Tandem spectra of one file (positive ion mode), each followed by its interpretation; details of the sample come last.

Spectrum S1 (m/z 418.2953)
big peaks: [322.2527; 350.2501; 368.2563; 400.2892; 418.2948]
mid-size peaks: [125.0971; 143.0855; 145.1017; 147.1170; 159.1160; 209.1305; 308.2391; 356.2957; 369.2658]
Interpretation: Ion C25H40NO4+, likely [M+H]+ of C25H39NO4; structure open. Retention 4.1 min.

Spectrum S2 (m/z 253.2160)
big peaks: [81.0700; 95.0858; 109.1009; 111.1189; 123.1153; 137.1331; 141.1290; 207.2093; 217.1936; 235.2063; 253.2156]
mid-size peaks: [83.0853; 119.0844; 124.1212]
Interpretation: Composition C16H29O2+; not identified further. This ion alone may not settle the call. Retention 4.5 min.

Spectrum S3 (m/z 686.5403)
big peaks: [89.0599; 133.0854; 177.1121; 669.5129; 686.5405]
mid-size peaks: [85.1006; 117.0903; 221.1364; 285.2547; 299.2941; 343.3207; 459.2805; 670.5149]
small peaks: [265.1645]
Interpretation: Tentatively CCCCCCCCCCCCCCCOCCOCCOCCOCCOCCOCCOCCOCCOCCOCCO or a related isomer (C35H72O11, [M+NH4]+). Likely class: Organooxygen compounds. Confidence 0.57. Retention 5.5 min.
Ranked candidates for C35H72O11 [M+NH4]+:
- CCCCCCCCCCCCCCCOCCOCCOCCOCCOCCOCCOCCOCCOCCOCCO 0.57
- not listed 0.43

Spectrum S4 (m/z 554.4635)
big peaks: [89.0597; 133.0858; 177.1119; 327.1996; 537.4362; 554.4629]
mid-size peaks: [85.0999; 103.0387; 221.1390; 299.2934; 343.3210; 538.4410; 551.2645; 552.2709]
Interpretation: Tentatively CCCCCCCCCCCCCCCOCCOCCOCCOCCOCCOCCOCCO or a related isomer (C29H60O8, [M+NH4]+). Likely class: Organooxygen compounds. Confidence 0.63. Retention 5.6 min.
Ranked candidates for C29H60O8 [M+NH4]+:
- CCCCCCCCCCCCCCCOCCOCCOCCOCCOCCOCCOCCO 0.63
- not listed 0.37

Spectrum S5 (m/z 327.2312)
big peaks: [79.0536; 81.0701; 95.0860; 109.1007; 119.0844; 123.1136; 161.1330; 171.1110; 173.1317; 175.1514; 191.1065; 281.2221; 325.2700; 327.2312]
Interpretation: Composition C22H31O2+; not identified further. Retention 5.8 min.

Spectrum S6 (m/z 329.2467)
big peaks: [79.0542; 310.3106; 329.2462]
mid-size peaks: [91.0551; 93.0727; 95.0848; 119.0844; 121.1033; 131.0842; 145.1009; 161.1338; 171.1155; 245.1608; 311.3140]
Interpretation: Composition C22H33O2+; not identified further. Retention 5.9 min.

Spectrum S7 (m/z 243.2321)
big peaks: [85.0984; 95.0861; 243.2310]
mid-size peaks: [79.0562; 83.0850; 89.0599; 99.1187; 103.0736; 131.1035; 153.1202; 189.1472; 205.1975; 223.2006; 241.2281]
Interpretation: Ion C15H31O2+, likely [M+H]+ of C15H30O2; structure open. Retention 5.9 min.

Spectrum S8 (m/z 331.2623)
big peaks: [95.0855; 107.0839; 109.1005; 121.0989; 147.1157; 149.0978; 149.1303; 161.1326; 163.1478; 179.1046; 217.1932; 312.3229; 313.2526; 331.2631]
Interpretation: Composition C22H35O2+; not identified further. Much of the strong signal is not assigned to this ion. Retention 6.2 min.

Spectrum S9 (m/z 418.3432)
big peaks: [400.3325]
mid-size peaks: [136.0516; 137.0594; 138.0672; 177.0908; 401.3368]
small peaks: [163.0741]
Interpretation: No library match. Formula candidates: C25H44N3O2+ (score 0.69, explains 76%). Top candidate: [M+H]+ of C25H43N3O2. Mass differences fit H2O to 400.3325. Retention 6.3 min.

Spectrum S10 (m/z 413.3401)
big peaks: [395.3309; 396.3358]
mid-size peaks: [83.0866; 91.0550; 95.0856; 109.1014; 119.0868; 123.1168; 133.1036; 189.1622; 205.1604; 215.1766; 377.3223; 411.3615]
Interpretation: Ion C28H45O2+, likely [M+H]+ of C28H44O2; structure open. Confidence 0.75. Retention 6.3 min.
Ranked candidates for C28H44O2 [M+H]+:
- 1alpha-hydroxyvitamin D2, C=C1C(=CC=C2CCCC3(C)C2CCC3C(C)C=CC(C)C(C)C)CC(O)CC1O 0.47
- zymosterol intermediate 1b, CC(C)=CCCC(C)C1CCC2C3=C(CCC21C)C1(C)CCC(O)C(C=O)C1CC3 0.15
- not listed 0.38

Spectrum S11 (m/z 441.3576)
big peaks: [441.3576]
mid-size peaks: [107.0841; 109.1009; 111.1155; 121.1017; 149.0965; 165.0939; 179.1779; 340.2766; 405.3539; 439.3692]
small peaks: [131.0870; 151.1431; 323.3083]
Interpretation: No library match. No formula scored well. By mass alone: 109.1009 C8H13+. Retention 6.4 min.

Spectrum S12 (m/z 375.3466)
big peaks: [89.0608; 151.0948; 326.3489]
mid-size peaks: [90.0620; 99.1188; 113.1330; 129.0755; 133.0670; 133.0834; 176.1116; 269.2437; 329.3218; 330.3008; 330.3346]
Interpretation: Ion C22H47O4+, likely [M+H]+ of C22H46O4; structure open. Much of the strong signal is not assigned to this ion. Retention 6.5 min.

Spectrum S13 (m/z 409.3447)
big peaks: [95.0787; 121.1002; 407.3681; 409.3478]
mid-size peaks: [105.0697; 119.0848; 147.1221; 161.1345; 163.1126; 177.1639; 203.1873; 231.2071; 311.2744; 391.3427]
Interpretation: Composition C29H45O+; not identified further. This scan alone may not settle the call. Retention 6.5 min.

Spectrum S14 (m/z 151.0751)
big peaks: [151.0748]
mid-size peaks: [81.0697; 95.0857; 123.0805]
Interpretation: Ion C9H11O2+, likely [M+H]+ of C9H10O2; structure open. Confidence 0.90. Retention 6.6 min.
Ranked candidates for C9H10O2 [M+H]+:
- 3-methyl-5,6-dihydro-4H-1-benzofuran-2-one, CC1=C2CCCC=C2OC1=O 0.20
- 6a-methyl-3,6-dihydro-2H-pentalene-1,5-dione, CC12CC(=O)C=C1CCC2=O 0.13
- spiro[4.4]non-2-ene-1,4-dione, O=C1C=CC(=O)C12CCCC2 0.06
- not listed 0.61

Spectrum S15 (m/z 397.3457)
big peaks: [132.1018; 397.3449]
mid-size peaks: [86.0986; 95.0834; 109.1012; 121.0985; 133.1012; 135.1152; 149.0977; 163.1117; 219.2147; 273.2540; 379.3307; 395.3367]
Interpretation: Best ion formula, uncertain: C28H45O+. Much of the strong signal is not assigned to this ion. Retention 6.8 min.

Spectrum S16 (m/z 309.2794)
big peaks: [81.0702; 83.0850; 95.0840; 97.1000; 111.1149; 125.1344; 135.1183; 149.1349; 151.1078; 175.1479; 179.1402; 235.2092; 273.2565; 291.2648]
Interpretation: Composition C20H37O2+; not identified further. Much of the strong signal is not assigned to this ion. Retention 6.8 min.

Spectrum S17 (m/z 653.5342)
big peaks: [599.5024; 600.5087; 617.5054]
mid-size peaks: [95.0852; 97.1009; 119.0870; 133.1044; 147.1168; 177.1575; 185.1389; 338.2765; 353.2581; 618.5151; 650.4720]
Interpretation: Composition C39H73O7+; not identified further. Retention 6.9 min.

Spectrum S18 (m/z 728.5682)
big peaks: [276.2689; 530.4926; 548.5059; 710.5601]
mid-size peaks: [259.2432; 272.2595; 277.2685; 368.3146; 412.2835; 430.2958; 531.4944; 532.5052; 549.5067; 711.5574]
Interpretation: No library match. No formula scored well. Mass differences fit C6H12O6 to 548.5059. Retention 6.9 min.

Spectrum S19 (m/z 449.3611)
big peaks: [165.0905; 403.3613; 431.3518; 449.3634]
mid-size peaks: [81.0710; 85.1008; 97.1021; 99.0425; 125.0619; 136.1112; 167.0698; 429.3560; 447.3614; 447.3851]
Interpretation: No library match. No formula scored well. By mass alone: 85.1008 C6H13+. Retention 7.0 min.

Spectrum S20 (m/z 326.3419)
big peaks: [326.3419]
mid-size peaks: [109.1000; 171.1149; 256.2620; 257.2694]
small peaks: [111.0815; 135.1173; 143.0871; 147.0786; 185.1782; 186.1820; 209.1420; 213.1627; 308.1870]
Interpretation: Best ion formula, uncertain: C21H44NO+. Retention 7.0 min.

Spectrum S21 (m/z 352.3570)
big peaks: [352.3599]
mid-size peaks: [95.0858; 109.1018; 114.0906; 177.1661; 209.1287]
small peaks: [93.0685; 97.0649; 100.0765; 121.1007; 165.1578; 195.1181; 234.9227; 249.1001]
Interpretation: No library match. No formula scored well. By mass alone: 121.1007 C9H13+, 97.0649 C6H9O+, 95.0858 C7H11+. Retention 7.1 min.

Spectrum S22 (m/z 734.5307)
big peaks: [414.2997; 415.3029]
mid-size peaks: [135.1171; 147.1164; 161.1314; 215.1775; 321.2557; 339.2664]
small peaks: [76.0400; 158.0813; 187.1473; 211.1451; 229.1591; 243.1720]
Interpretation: Tentatively CCC=CCC=CCC=CCC=CCC=CCCCC(=O)OC1CCC2(C)C(CCC3C2CC(O)C2(C)C(C(C)CCC(=O)NCC(=O)O)CCC32)C1 or a related isomer (C46H71NO6, [M+H]+). Likely class: Steroids and steroid derivatives. Confidence 0.53. Retention 7.2 min.
Ranked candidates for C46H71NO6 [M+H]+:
- CCC=CCC=CCC=CCC=CCC=CCCCC(=O)OC1CCC2(C)C(CCC3C2CC(O)C2(C)C(C(C)CCC(=O)NCC(=O)O)CCC32)C1 0.53
- CCC=CCC=CCC=CCC=CCC=CCCCC(=O)OC1CCC2(C)C(C1)CC(O)C1C2CCC2(C)C(C(C)CCC(=O)NCC(=O)O)CCC12 (in silico) 0.03
- not listed 0.44

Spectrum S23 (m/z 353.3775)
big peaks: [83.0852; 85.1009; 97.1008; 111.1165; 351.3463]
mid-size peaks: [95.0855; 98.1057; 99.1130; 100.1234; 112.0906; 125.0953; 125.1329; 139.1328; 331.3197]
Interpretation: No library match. No formula scored well. By mass alone: 111.1165 C8H15+, 97.1008 C7H13+, 83.0852 C6H11+. Retention 7.4 min.

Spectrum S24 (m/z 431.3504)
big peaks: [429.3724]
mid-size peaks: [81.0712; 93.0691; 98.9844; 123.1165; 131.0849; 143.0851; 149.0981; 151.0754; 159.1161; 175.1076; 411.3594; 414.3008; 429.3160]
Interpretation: Composition C28H47O3+; not identified further. This scan alone may not settle the call. Much of the strong signal is not assigned to this ion. Retention 7.4 min.

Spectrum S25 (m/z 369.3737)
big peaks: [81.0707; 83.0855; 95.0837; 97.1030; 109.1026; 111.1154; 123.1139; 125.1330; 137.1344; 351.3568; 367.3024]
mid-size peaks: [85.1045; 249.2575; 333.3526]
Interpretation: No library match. No formula scored well. Mass differences fit 2 H2O to 333.3526. By mass alone: 83.0855 C6H11+. Retention 7.4 min.

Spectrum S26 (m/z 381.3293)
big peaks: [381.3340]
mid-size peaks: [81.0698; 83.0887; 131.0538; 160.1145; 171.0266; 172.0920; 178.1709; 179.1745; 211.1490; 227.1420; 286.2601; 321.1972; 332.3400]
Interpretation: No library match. No formula scored well. By mass alone: 81.0698 C6H9+. Retention 7.4 min.

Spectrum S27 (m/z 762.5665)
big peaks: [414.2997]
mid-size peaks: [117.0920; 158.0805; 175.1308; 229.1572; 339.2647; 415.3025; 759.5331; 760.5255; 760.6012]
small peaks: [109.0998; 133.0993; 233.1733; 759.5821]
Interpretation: Ion C48H76NO6+, likely [M+H]+ of C48H75NO6; structure open. Likely class: Steroids and steroid derivatives. Confidence 0.81. Retention 7.7 min.
Ranked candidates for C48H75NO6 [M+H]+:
- CCC=CCC=CCC=CCC=CCC=CCCCCCC(=O)OC1CCC2(C)C(CCC3C2CC(O)C2(C)C(C(C)CCC(=O)NCC(=O)O)CCC32)C1 0.38
- not listed 0.62

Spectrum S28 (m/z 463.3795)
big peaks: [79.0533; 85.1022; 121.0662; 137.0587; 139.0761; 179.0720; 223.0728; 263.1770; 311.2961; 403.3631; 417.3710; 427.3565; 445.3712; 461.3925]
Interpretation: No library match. No formula scored well. Retention 7.7 min.

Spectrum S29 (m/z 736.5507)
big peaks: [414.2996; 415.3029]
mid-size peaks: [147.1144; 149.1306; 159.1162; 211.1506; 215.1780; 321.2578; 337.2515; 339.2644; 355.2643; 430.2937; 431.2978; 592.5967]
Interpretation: Ion C46H74NO6+, likely [M+H]+ of C46H73NO6; structure open. Likely class: Steroids and steroid derivatives. Confidence 0.80. Retention 7.7 min.
Ranked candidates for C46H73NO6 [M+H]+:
- CCC=CCC=CCC=CCC=CCCCCCCC(=O)OC1CCC2(C)C(CCC3C2CC(O)C2(C)C(C(C)CCC(=O)NCC(=O)O)CCC32)C1 0.38
- not listed 0.62

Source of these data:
Organism: Homo sapiens
Acquired on: maXis
Extract: 90% ethanol
Material: feces (swab extract)
Study: AMG 500 09202016
